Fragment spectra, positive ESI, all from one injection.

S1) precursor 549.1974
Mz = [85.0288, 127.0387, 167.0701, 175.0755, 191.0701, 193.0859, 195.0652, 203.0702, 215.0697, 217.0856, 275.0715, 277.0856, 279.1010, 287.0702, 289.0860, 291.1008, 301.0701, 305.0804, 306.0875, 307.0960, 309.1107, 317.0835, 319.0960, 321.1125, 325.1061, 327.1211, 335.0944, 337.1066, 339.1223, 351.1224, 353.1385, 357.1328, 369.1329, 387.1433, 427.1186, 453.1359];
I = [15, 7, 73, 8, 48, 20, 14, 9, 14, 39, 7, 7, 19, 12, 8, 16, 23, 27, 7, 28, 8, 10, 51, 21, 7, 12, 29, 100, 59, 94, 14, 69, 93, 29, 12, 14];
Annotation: Tentatively COc1cc(C2Oc3c(OC)cc(C=CC=O)cc3C2COC2OC(CO)C(O)C(O)C2O)cc(OC)c1O or a related isomer (C27H32O12, [M+H]+). Class: 2-arylbenzofuran flavonoids. Retention time: 300 s.
Peak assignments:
387.1433: C21H23O7+ loss of C6H10O5
369.1329: C21H21O6+ loss of C6H12O6
357.1328: C20H21O6+ loss of C7H12O6
353.1385: C21H21O5+ loss of C6H12O7
351.1224: C21H19O5+ loss of C6H14O7
339.1223: C20H19O5+
337.1066: C20H17O5+
325.1061: C19H17O5+
321.1125: C20H17O4+
307.0960: C19H15O4+
301.0701: C16H13O6+
291.1008: C19H15O3+
289.0860: C19H13O3+
287.0702: C19H11O3+
279.1010: C18H15O3+
277.0856: C18H13O3+
275.0715: C18H11O3+
217.0856: C13H13O3+
215.0697: C13H11O3+
203.0702: C12H11O3+
195.0652: C10H11O4+
193.0859: C11H13O3+
191.0701: C11H11O3+
175.0755: C11H11O2+
167.0701: C9H11O3+
127.0387: C6H7O3+
85.0288: C4H5O2+
Ranked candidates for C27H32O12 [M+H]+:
COc1cc(C2Oc3c(OC)cc(C=CC=O)cc3C2COC2OC(CO)C(O)C(O)C2O)cc(OC)c1O: 0.29
something else: 0.71

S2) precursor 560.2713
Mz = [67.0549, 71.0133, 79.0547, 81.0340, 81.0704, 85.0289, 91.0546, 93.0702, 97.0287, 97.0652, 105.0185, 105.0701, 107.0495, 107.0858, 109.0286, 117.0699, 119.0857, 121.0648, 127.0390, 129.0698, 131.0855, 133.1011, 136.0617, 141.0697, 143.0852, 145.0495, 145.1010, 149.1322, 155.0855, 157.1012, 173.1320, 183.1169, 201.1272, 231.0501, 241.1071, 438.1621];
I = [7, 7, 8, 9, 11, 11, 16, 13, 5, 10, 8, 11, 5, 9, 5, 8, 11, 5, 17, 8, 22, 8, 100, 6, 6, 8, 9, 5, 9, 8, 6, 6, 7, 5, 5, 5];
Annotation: Likely formula C26H38O12 ([M+NH4]+, ion C26H42NO12+). Retention time: 300 s.
Peak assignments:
438.1621: C17H28NO12+ loss of C9H14
241.1071: C12H17O5+
231.0501: C9H11O7+
201.1272: C14H17O+
183.1169: C14H15+
173.1320: C13H17+
157.1012: C12H13+
155.0855: C12H11+
149.1322: C11H17+
145.1010: C11H13+
145.0495: C6H9O4+
143.0852: C11H11+
141.0697: C11H9+
133.1011: C10H13+
131.0855: C10H11+
129.0698: C10H9+
127.0390: C6H7O3+
121.0648: C8H9O+
119.0857: C9H11+
117.0699: C9H9+
109.0286: C6H5O2+
107.0858: C8H11+
107.0495: C7H7O+
105.0701: C8H9+
105.0185: C3H5O4+
97.0652: C6H9O+
97.0287: C5H5O2+
93.0702: C7H9+
91.0546: C7H7+
85.0289: C4H5O2+
81.0704: C6H9+
81.0340: C5H5O+
79.0547: C6H7+
71.0133: C3H3O2+
67.0549: C5H7+

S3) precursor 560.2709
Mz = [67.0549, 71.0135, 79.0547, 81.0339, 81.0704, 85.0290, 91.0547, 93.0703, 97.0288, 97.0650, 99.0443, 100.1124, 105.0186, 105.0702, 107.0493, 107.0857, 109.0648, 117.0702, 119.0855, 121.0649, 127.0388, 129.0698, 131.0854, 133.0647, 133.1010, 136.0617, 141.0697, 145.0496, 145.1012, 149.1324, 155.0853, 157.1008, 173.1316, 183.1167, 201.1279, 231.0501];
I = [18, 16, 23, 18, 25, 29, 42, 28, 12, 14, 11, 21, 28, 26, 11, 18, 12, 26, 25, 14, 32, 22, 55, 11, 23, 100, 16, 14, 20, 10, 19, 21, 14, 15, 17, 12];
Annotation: The ion is C26H42NO12+. Retention time: 301 s.
Peak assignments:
231.0501: C9H11O7+
201.1279: C14H17O+
183.1167: C14H15+
157.1008: C12H13+
155.0853: C12H11+
149.1324: C11H17+
145.1012: C11H13+
145.0496: C6H9O4+
141.0697: C11H9+
133.1010: C10H13+
133.0647: C9H9O+
131.0854: C10H11+
129.0698: C10H9+
127.0388: C6H7O3+
121.0649: C8H9O+
119.0855: C9H11+
117.0702: C9H9+
109.0648: C7H9O+
107.0857: C8H11+
107.0493: C7H7O+
105.0702: C8H9+
105.0186: C3H5O4+
99.0443: C5H7O2+
97.0650: C6H9O+
97.0288: C5H5O2+
93.0703: C7H9+
91.0547: C7H7+
85.0290: C4H5O2+
81.0704: C6H9+
81.0339: C5H5O+
79.0547: C6H7+
71.0135: C3H3O2+
67.0549: C5H7+

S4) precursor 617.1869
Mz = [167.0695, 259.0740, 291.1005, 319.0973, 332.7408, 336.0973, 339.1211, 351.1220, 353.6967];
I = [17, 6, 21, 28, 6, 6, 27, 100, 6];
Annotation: Likely formula C30H32O14 ([M+H]+, ion C30H33O14+). Retention time: 301 s.
Peak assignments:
351.1220: C21H19O5+
319.0973: C20H15O4+
291.1005: C19H15O3+
167.0695: C9H11O3+
Ranked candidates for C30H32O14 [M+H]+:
COc1cc2c(OC3OC(COC(=O)CC(=O)O)C(O)C(O)C3O)c(CO)c(C)c(-c3ccc4c(c3)OCO4)c2cc1OC (in silico): 0.11
something else: 0.89

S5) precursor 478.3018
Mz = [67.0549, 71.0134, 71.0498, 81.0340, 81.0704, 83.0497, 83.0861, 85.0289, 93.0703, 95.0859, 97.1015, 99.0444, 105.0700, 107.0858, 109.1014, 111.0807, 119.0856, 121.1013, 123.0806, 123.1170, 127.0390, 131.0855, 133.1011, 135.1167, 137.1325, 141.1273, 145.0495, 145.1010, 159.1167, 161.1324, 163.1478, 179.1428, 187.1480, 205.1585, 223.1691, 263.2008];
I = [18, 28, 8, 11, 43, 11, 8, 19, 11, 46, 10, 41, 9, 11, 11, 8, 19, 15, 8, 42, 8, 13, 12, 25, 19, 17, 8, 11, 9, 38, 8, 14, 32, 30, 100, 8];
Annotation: Best ion formula, uncertain: C23H44NO9+. Another ion of the same compound would help confirm this. Retention time: 302 s.
Peak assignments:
223.1691: C14H23O2+
205.1585: C14H21O+
187.1480: C14H19+
179.1428: C12H19O+
163.1478: C12H19+
161.1324: C12H17+
159.1167: C12H15+
145.1010: C11H13+
145.0495: C6H9O4+
141.1273: C9H17O+
137.1325: C10H17+
135.1167: C10H15+
133.1011: C10H13+
131.0855: C10H11+
127.0390: C6H7O3+
123.1170: C9H15+
123.0806: C8H11O+
121.1013: C9H13+
119.0856: C9H11+
111.0807: C7H11O+
109.1014: C8H13+
107.0858: C8H11+
105.0700: C8H9+
99.0444: C5H7O2+
97.1015: C7H13+
95.0859: C7H11+
93.0703: C7H9+
85.0289: C4H5O2+
83.0861: C6H11+
83.0497: C5H7O+
81.0704: C6H9+
81.0340: C5H5O+
71.0498: C4H7O+
71.0134: C3H3O2+
67.0549: C5H7+

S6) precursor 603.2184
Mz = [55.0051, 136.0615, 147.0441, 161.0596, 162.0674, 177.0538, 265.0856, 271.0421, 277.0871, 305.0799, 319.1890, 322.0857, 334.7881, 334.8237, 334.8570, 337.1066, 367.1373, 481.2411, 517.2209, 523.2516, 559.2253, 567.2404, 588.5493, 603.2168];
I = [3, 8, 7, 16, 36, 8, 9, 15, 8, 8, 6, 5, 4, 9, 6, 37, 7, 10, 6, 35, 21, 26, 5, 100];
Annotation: Mass differences fit HCl to 567.2404, HPO3 to 523.2516. Retention time: 312 s.

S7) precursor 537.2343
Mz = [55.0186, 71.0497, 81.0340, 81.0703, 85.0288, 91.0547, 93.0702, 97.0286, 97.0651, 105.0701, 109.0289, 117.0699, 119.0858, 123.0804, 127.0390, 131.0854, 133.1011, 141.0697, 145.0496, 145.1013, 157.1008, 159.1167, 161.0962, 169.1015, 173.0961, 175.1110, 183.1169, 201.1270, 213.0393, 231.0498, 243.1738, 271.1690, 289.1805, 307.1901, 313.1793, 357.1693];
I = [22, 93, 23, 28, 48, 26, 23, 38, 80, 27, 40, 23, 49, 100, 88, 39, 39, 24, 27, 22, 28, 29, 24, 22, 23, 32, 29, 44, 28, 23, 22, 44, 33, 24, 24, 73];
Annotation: Best ion formula, uncertain: C27H37O11+. Retention time: 313 s.
Peak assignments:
357.1693: C21H25O5+ loss of C6H12O6
313.1793: C20H25O3+
307.1901: C18H27O4+
289.1805: C18H25O3+
271.1690: C18H23O2+
243.1738: C17H23O+
231.0498: C9H11O7+
213.0393: C9H9O6+
201.1270: C14H17O+
183.1169: C14H15+
175.1110: C12H15O+
173.0961: C12H13O+
169.1015: C13H13+
161.0962: C11H13O+
159.1167: C12H15+
157.1008: C12H13+
145.1013: C11H13+
145.0496: C6H9O4+
141.0697: C11H9+
133.1011: C10H13+
131.0854: C10H11+
127.0390: C6H7O3+
123.0804: C8H11O+
119.0858: C9H11+
117.0699: C9H9+
109.0289: C6H5O2+
105.0701: C8H9+
97.0651: C6H9O+
97.0286: C5H5O2+
93.0702: C7H9+
91.0547: C7H7+
85.0288: C4H5O2+
81.0703: C6H9+
81.0340: C5H5O+
71.0497: C4H7O+
55.0186: C3H3O+

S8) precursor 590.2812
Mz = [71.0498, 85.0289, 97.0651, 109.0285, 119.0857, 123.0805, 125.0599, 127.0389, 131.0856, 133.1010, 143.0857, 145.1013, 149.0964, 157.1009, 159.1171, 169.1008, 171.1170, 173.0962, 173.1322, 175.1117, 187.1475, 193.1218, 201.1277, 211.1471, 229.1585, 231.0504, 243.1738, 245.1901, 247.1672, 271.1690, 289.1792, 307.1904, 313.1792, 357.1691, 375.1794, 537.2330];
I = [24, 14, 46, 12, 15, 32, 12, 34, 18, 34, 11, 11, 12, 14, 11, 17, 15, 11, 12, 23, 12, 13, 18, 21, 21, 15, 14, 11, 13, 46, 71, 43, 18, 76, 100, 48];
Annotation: Likely formula C27H40O13 ([M+NH4]+, ion C27H44NO13+). A better scan would help confirm this. Retention time: 314 s.
Peak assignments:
537.2330: C27H37O11+ loss of 2 H2O + NH3
313.1792: C20H25O3+
307.1904: C18H27O4+
289.1792: C18H25O3+
271.1690: C18H23O2+
245.1901: C17H25O+
243.1738: C17H23O+
231.0504: C9H11O7+
229.1585: C16H21O+
201.1277: C14H17O+
193.1218: C12H17O2+
187.1475: C14H19+
175.1117: C12H15O+
173.1322: C13H17+
173.0962: C12H13O+
171.1170: C13H15+
169.1008: C13H13+
159.1171: C12H15+
157.1009: C12H13+
149.0964: C10H13O+
145.1013: C11H13+
143.0857: C11H11+
133.1010: C10H13+
131.0856: C10H11+
127.0389: C6H7O3+
125.0599: C7H9O2+
123.0805: C8H11O+
119.0857: C9H11+
109.0285: C6H5O2+
97.0651: C6H9O+
85.0289: C4H5O2+
71.0498: C4H7O+

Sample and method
Sample origin: Leucanthemum
Mass spectrometer: Orbitrap Fusion
Study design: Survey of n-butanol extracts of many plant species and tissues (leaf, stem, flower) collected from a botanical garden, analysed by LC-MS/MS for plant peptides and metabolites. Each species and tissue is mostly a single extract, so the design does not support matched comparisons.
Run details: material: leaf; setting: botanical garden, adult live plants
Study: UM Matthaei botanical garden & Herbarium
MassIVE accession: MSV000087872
